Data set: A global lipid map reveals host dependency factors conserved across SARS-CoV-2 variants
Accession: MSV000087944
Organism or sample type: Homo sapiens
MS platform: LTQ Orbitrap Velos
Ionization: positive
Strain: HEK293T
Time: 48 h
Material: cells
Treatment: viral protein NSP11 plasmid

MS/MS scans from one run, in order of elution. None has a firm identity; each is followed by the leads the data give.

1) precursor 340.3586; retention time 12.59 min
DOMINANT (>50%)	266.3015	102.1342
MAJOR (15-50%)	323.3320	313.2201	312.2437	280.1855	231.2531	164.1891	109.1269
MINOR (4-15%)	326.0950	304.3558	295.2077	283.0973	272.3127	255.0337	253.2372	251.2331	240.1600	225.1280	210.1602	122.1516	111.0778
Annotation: Tentative composition C22H46NO+. This scan alone may not settle the call. Much of the strong signal is not assigned to this ion.

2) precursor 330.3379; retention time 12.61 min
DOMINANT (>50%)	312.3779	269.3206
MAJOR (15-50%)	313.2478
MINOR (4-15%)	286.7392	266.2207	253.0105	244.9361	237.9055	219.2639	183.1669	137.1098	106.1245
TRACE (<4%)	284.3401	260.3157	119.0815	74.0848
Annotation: Ion formula C20H44NO2+; adduct and structure open. Much of the strong signal is not assigned to this ion.

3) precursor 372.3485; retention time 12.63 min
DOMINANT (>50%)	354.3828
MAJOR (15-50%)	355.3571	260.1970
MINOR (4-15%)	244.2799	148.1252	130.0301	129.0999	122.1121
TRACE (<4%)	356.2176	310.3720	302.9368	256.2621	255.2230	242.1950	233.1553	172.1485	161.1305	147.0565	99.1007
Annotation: Tentative composition C22H46NO3+. Much of the strong signal is not assigned to this ion.

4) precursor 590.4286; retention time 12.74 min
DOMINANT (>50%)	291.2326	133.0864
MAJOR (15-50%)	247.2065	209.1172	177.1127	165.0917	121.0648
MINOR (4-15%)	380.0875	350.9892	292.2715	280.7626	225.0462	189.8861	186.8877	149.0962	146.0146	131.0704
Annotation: Tentatively CCCCCCCCCc1ccc(OCCOCCOCCOCCOCCOCCOCCOCCO)cc1 or a related isomer (C31H56O9, [M+NH4]+). (p = 0.52).
Peak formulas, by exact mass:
291.2326 C19H31O2+
247.2065 C17H27O+
209.1172 C12H17O3+
165.0917 C10H13O2+
149.0962 C10H13O+
131.0704 C6H11O3+
121.0648 C8H9O+
Possible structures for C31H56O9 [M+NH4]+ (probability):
CCCCCCCCCc1ccc(OCCOCCOCCOCCOCCOCCOCCOCCO)cc1 (33%)
CCC(C)CCC(CC)c1ccc(OCCOCCOCCOCCOCCOCCOCCOCCO)cc1 (4%)
CCCCCCC(C)(C)c1ccc(OCCOCCOCCOCCOCCOCCOCCOCCO)cc1 (4%)
CCCCC(CCCC)c1ccc(OCCOCCOCCOCCOCCOCCOCCOCCO)cc1 (3%)
something else (56%)

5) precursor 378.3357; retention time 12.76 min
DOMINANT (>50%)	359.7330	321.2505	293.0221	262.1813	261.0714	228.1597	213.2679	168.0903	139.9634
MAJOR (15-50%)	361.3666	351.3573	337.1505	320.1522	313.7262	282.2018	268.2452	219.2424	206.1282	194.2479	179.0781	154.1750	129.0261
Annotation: Tentative composition C22H45NNaO2+. Another ion of the same compound would help confirm this. Much of the strong signal is not assigned to this ion.

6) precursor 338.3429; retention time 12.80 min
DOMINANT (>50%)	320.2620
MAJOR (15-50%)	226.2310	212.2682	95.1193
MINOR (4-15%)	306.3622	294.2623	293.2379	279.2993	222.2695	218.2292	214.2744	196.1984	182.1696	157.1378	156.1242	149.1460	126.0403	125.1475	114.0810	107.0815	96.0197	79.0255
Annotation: Tentative composition C22H44NO+. This scan alone may not settle the call. Much of the strong signal is not assigned to this ion.

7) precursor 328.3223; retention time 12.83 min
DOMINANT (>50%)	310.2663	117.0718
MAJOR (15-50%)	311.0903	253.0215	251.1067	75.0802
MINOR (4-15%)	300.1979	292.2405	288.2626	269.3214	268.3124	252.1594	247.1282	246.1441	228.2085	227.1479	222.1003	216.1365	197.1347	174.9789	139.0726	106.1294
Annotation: Tentative composition C20H42NO2+. Much of the strong signal is not assigned to this ion.

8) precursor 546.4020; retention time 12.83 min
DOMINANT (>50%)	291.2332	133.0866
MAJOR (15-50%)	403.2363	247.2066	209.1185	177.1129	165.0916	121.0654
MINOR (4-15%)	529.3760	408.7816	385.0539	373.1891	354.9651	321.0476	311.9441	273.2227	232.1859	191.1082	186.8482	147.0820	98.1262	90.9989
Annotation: Tentatively CCCCCCCCCc1ccc(OCCOCCOCCOCCOCCOCCOCCO)cc1 or a related isomer (C29H52O8, [M+NH4]+). (p = 0.51).
Peak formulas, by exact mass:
529.3760 C29H53O8+ (NH3 lost)
291.2332 C19H31O2+
273.2227 C19H29O+
247.2066 C17H27O+
209.1185 C12H17O3+
191.1082 C12H15O2+
165.0916 C10H13O2+
121.0654 C8H9O+
Possible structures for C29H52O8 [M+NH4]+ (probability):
CCCCCCCCCc1ccc(OCCOCCOCCOCCOCCOCCOCCO)cc1 (21%)
CCCCCCC(C)(C)c1ccc(OCCOCCOCCOCCOCCOCCOCCO)cc1 (17%)
something else (62%)

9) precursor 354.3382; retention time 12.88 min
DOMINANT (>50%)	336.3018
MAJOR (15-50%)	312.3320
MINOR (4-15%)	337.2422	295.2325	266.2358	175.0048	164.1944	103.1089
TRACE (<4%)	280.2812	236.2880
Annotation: Tentative composition C22H44NO2+.

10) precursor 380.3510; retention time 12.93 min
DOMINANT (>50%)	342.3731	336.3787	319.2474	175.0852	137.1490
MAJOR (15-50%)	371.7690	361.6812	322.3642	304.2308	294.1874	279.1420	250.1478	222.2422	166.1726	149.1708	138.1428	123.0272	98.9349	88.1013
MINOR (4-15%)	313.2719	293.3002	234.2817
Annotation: Tentative composition C22H47NNaO2+. Another ion of the same compound would help confirm this. Much of the strong signal is not assigned to this ion.

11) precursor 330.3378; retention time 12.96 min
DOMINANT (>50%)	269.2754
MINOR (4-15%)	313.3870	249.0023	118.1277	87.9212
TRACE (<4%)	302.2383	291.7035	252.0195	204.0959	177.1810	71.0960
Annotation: Tentative composition C20H44NO2+. Much of the strong signal is not assigned to this ion.

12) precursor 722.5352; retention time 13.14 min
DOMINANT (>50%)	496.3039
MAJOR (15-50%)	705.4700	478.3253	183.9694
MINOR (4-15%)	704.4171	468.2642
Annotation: Tentative composition C38H77NO9P+. This scan alone may not settle the call.

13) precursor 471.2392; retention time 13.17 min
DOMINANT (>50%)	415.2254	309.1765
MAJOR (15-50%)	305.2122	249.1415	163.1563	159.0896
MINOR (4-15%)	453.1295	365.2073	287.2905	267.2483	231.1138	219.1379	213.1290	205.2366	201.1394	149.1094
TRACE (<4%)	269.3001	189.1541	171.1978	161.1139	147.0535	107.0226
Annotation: Ion formula C27H35O7+; adduct and structure open. This scan alone may not settle the call. Much of the strong signal is not assigned to this ion.

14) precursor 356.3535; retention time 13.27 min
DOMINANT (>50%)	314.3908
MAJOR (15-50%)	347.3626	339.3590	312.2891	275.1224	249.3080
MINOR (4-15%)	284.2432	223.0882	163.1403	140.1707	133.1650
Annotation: Ion formula C22H46NO2+; adduct and structure open. Much of the strong signal is not assigned to this ion.

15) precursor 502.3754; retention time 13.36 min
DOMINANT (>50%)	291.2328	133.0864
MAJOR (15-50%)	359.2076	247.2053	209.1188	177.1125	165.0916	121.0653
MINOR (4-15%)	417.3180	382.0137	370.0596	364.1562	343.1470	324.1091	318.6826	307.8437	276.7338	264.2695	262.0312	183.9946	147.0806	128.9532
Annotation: Tentatively CCCCCCCCCc1ccc(OCCOCCOCCOCCOCCOCCO)cc1 or a related isomer (C27H48O7, [M+NH4]+). Likely class: Benzene and substituted derivatives. (p = 0.51).
Peak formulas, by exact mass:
359.2076 C18H31O7+ (C9H21N lost)
264.2695 C18H34N+
209.1188 C12H17O3+
165.0916 C10H13O2+
147.0806 C10H11O+
121.0653 C8H9O+
Possible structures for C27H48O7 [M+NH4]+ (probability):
CCCCCCCCCc1ccc(OCCOCCOCCOCCOCCOCCO)cc1 (37%)
CCCCCCC(C)(C)c1ccc(OCCOCCOCCOCCOCCOCCO)cc1 (29%)
CCC(C)CCC(CC)c1ccc(OCCOCCOCCOCCOCCOCCO)cc1 (4%)
something else (30%)

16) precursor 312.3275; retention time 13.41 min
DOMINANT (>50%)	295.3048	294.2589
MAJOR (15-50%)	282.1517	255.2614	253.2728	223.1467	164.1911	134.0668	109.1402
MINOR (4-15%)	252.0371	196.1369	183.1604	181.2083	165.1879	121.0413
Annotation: Tentative composition C20H42NO+. This scan alone may not settle the call. Much of the strong signal is not assigned to this ion.

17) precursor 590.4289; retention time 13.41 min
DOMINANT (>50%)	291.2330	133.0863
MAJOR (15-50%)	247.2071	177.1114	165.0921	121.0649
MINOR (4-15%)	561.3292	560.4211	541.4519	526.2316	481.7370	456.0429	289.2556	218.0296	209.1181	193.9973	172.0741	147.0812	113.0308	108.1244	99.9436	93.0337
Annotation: Tentatively CCCCCCCCCc1ccc(OCCOCCOCCOCCOCCOCCOCCOCCO)cc1 or a related isomer (C31H56O9, [M+NH4]+). (p = 0.52).
Peak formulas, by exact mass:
291.2330 C19H31O2+
247.2071 C17H27O+
218.0296 C7H8NO7+
209.1181 C12H17O3+
165.0921 C10H13O2+
147.0812 C10H11O+
121.0649 C8H9O+
93.0337 C6H5O+
Possible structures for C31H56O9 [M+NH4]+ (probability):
CCCCCCCCCc1ccc(OCCOCCOCCOCCOCCOCCOCCOCCO)cc1 (33%)
CCC(C)CCC(CC)c1ccc(OCCOCCOCCOCCOCCOCCOCCOCCO)cc1 (4%)
CCCCCCC(C)(C)c1ccc(OCCOCCOCCOCCOCCOCCOCCOCCO)cc1 (4%)
CCCCC(CCCC)c1ccc(OCCOCCOCCOCCOCCOCCOCCOCCO)cc1 (3%)
something else (56%)

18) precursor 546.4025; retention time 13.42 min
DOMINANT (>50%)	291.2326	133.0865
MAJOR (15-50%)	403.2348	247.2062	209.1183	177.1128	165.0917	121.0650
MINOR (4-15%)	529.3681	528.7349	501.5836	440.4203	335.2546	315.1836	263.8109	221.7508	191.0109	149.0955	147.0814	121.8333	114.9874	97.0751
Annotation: Tentatively CCCCCCCCCc1ccc(OCCOCCOCCOCCOCCOCCOCCO)cc1 or a related isomer (C29H52O8, [M+NH4]+). (p = 0.51).
Peak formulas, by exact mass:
403.2348 C20H35O8+ (C9H21N lost)
291.2326 C19H31O2+
247.2062 C17H27O+
209.1183 C12H17O3+
165.0917 C10H13O2+
147.0814 C10H11O+
121.0650 C8H9O+
Possible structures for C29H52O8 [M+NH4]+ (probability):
CCCCCCCCCc1ccc(OCCOCCOCCOCCOCCOCCOCCO)cc1 (21%)
CCCCCCC(C)(C)c1ccc(OCCOCCOCCOCCOCCOCCOCCO)cc1 (17%)
something else (62%)

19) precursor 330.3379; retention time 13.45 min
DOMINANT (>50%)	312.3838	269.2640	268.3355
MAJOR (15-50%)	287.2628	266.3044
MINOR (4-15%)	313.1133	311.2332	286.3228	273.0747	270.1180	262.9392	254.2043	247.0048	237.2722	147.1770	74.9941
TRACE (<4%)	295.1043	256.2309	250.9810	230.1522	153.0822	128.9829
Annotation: Tentative composition C20H44NO2+. This scan alone may not settle the call. Much of the strong signal is not assigned to this ion.

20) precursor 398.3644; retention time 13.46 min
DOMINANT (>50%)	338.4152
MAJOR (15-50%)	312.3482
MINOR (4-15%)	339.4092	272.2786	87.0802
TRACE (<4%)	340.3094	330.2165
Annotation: Tentative composition C24H48NO3+. This scan alone may not settle the call. Much of the strong signal is not assigned to this ion.

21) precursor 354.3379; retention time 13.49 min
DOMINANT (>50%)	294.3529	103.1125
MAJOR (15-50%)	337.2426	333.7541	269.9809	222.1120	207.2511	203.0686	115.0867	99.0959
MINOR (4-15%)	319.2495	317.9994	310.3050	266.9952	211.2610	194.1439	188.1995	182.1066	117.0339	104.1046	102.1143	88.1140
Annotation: Tentative composition C22H44NO2+. Much of the strong signal is not assigned to this ion.

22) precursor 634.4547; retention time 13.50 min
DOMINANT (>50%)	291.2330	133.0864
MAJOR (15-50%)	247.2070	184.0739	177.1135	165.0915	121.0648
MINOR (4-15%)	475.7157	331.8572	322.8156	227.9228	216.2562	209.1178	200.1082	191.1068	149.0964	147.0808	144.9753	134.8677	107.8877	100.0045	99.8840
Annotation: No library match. Formula: undetermined. By mass alone: 149.0964 C10H13O+, 133.0864 C6H13O3+, 121.0648 C8H9O+.
